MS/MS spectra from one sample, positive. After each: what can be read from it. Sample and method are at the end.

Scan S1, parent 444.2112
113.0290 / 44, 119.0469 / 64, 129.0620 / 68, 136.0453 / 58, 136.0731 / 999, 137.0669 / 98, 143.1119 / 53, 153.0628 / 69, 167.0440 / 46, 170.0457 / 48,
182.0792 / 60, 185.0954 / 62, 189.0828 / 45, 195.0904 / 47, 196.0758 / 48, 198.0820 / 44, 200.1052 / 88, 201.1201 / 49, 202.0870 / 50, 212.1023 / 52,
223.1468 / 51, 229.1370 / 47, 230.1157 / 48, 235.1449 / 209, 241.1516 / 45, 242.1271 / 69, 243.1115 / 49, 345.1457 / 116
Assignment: Tentative composition C23H30N3O6+. Eluted at 164 s.

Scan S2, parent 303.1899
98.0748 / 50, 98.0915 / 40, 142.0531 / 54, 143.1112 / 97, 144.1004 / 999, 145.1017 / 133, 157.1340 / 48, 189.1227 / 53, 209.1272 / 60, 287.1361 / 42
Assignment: Likely formula C14H26N2O5 ([M+H]+, ion C14H27N2O5+). Likely class: Carboxylic acids and derivatives. Eluted at 158 s.
Annotated peaks: 209.1272: C11H17N2O2+ | 189.1227: C8H17N2O3+ | 144.1004: C7H14NO2+

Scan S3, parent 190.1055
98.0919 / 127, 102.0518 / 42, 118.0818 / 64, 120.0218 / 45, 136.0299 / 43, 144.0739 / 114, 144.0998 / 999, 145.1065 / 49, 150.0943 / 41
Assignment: Ion formula C8H16NO4+; adduct and structure open. This scan alone may not settle the call. Eluted at 26 s.

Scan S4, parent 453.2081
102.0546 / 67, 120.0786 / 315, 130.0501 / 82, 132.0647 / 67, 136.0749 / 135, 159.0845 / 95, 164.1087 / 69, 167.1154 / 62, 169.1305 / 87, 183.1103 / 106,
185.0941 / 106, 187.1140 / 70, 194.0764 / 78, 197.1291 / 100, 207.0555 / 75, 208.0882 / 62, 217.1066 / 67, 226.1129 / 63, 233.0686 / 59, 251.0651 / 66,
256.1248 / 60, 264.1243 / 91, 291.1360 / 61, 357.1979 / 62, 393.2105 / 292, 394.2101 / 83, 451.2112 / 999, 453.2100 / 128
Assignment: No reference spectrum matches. No confident formula. Low-mass fragments fit 136.0749 C8H10NO+, 132.0647 C5H10NO3+, 102.0546 C4H8NO2+. Eluted at 177 s.

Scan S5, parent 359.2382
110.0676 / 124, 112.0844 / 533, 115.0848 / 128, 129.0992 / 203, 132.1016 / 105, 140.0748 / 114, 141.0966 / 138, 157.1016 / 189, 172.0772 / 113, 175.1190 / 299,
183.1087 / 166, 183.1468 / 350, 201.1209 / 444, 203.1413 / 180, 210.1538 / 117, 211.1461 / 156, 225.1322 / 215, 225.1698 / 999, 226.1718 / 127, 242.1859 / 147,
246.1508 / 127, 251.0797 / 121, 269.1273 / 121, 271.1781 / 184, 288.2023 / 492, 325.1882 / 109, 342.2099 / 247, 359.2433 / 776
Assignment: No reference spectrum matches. No confident formula. Losses from the precursor: NH3 to 342.2099. Low-mass fragments fit 132.1016 C6H14NO2+. Eluted at 204 s.

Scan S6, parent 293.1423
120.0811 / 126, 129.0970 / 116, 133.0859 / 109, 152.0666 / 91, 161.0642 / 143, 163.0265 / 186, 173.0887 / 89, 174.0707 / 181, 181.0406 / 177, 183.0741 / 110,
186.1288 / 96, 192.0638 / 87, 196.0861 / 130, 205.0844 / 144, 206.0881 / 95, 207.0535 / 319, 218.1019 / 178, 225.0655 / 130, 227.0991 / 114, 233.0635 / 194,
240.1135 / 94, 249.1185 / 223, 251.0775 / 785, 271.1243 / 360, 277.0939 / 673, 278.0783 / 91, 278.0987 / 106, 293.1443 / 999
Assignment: Likely calcium adduct ion: CaC15H25O3+. Eluted at 193 s.

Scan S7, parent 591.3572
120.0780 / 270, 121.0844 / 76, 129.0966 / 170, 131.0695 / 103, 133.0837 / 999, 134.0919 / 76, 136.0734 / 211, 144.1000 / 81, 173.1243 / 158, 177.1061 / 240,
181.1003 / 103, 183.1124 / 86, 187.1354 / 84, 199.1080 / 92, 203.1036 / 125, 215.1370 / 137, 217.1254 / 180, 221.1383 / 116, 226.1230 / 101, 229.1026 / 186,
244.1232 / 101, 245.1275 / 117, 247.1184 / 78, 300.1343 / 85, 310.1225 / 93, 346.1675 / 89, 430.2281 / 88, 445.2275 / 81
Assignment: Tentative composition C26H55O14+. This scan alone may not settle the call. Much of the strong signal is not assigned to this ion. Eluted at 197 s.

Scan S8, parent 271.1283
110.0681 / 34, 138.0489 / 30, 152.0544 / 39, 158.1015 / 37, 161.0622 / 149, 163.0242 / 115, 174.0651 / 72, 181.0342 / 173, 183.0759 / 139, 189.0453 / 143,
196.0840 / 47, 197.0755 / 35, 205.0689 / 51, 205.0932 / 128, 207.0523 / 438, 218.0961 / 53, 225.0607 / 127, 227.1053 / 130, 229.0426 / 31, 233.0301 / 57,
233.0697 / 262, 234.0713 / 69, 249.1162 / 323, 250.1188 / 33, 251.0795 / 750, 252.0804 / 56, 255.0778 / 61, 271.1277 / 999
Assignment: Likely calcium adduct ion: CaC9H24N2O3Na+. Eluted at 186 s.

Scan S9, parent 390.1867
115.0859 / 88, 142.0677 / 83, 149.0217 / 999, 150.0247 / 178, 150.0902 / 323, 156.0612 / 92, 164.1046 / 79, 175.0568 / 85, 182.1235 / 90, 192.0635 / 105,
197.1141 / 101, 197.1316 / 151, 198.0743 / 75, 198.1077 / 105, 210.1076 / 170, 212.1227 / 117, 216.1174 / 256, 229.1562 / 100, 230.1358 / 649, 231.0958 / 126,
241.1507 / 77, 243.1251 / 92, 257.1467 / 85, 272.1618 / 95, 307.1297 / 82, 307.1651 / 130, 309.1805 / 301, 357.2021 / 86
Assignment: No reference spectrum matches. No confident formula. Low-mass fragments fit 115.0859 C5H11N2O+. Eluted at 83 s.

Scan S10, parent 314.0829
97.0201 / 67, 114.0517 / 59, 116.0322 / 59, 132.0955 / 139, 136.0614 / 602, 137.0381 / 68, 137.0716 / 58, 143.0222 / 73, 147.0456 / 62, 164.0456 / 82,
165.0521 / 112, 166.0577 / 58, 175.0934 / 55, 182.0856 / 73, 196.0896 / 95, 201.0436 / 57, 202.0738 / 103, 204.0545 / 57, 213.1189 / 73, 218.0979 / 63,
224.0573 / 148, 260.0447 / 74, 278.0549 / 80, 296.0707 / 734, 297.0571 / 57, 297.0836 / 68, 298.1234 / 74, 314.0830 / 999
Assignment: Ion formula C11H17NNaO8+; adduct and structure open. This scan alone may not settle the call. Eluted at 20 s.

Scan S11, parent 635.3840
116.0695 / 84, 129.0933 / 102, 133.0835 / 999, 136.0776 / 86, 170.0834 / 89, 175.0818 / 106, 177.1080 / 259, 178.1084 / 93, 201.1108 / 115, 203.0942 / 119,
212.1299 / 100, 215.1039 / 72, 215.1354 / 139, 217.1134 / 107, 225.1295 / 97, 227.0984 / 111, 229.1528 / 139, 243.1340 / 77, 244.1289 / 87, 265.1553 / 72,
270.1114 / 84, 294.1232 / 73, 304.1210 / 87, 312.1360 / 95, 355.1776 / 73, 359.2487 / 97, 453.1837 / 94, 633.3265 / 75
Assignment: Tentative composition C28H59O15+. This scan alone may not settle the call. Much of the strong signal is not assigned to this ion. Eluted at 201 s.

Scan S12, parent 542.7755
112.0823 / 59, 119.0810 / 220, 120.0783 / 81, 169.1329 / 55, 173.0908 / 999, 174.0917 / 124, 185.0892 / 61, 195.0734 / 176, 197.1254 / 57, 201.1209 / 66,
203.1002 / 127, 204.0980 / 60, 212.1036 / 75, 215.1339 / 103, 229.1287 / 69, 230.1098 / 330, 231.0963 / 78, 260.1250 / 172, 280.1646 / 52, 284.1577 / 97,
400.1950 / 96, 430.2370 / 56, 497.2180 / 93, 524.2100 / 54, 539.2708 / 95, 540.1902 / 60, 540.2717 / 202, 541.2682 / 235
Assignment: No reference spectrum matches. No confident formula. Low-mass fragments fit 173.0908 C7H13N2O3+, 169.1329 C9H17N2O+. Eluted at 189 s.

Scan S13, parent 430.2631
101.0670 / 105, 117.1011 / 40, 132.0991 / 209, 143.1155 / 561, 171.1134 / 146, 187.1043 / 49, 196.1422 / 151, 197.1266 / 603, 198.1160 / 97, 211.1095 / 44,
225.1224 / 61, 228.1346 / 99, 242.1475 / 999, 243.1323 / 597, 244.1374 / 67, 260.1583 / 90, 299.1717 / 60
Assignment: Tentative composition C19H36N5O6+. Eluted at 163 s.
Annotated peaks: 260.1583: C11H22N3O4+ | 243.1323: C11H19N2O4+ | 242.1475: C11H20N3O3+ | 225.1224: C11H17N2O3+ | 211.1095: C15H15O+ | 197.1266: C10H17N2O2+ | 196.1422: C10H18N3O+ | 117.1011: C5H13N2O+

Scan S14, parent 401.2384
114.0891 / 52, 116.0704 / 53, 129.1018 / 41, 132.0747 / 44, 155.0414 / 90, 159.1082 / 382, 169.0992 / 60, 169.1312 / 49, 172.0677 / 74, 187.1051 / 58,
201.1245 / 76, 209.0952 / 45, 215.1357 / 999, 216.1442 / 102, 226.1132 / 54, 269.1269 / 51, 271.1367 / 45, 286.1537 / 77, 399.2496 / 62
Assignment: Tentative composition C18H33N4O6+. This scan alone may not settle the call. Much of the strong signal is not assigned to this ion. Eluted at 145 s.

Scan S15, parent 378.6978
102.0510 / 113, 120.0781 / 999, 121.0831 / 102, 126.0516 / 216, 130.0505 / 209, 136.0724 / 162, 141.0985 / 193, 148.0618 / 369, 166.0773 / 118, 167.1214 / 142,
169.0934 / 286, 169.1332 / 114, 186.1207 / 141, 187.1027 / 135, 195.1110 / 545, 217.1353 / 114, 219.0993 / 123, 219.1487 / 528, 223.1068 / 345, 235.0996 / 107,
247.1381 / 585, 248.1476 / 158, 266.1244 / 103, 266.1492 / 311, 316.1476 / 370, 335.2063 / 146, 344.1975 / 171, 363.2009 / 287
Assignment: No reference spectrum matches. No confident formula. Low-mass fragments fit 169.1332 C9H17N2O+. Eluted at 170 s.

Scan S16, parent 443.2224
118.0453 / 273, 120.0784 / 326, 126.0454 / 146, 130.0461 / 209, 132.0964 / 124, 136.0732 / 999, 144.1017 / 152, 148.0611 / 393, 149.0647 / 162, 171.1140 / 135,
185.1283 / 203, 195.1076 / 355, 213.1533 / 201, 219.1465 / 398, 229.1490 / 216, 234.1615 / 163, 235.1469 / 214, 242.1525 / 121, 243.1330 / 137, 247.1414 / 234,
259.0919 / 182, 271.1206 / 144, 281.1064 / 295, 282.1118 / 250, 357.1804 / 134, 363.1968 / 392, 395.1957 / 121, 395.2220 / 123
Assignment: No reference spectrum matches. No confident formula. Low-mass fragments fit 144.1017 C7H14NO2+. Eluted at 172 s.

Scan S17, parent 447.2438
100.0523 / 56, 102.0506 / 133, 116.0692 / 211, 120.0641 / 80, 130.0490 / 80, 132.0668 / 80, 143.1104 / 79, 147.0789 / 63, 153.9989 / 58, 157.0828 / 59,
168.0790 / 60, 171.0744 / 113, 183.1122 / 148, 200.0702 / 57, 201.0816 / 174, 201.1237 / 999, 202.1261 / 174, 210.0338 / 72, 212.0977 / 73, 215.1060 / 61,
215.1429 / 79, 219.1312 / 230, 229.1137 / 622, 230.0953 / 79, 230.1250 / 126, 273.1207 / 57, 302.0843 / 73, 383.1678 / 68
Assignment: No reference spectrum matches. Tentative formulas, best first: C19H35N4O8+ (score 0.08, explains 83%). Low-mass fragments fit 171.0744 C7H11N2O3+, 130.0490 C5H8NO3+, 120.0641 C4H10NO3+, 116.0692 C5H10NO2+. Eluted at 68 s.

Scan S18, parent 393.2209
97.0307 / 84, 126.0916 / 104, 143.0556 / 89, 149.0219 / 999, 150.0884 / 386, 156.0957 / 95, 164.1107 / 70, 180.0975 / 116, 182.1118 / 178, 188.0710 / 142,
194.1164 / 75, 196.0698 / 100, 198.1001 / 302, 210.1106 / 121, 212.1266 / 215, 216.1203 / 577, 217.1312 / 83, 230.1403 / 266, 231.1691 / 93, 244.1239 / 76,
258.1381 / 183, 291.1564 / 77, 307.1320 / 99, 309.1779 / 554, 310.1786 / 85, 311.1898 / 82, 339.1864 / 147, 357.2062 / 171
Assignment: Tentative composition C17H33N2O8+. This scan alone may not settle the call. Eluted at 93 s.
Annotated peaks: 309.1779: C16H25N2O4+ | 231.1691: C11H23N2O3+ | 230.1403: C14H18N2O+• | 216.1203: C10H18NO4+ | 212.1266: C11H18NO3+ | 210.1106: C11H16NO3+ | 194.1164: C11H16NO2+ | 149.0219: C8H5O3+

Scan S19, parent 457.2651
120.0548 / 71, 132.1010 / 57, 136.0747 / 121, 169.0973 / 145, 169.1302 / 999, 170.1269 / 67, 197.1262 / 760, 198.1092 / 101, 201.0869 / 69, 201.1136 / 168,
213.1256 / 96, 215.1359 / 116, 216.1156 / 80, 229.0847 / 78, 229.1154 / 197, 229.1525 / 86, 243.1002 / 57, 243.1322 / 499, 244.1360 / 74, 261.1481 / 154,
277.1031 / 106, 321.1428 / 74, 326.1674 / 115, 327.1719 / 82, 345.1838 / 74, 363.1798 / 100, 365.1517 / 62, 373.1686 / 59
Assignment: Likely formula C21H36N4O7 ([M+H]+, ion C21H37N4O7+). This scan alone may not settle the call. Eluted at 171 s.
Annotated peaks: 373.1686: C15H25N4O7+ | 326.1674: C15H24N3O5+ | 261.1481: C16H21O3+ | 243.1322: C11H19N2O4+ | 243.1002: C15H15O3+ | 229.1525: C11H21N2O3+ | 229.1154: C10H17N2O4+ | 229.0847: C14H13O3+ | 213.1256: C15H17O+ | 201.1136: C13H15NO+• | 198.1092: C8H14N4O2+• | 197.1262: C10H17N2O2+ | 170.1269: C8H16N3O+ | 136.0747: C8H10NO+ | 132.1010: C6H14NO2+ | 120.0548: C6H6N3+

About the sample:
Source given for the study: animalia
Instrument: maXis
Preparation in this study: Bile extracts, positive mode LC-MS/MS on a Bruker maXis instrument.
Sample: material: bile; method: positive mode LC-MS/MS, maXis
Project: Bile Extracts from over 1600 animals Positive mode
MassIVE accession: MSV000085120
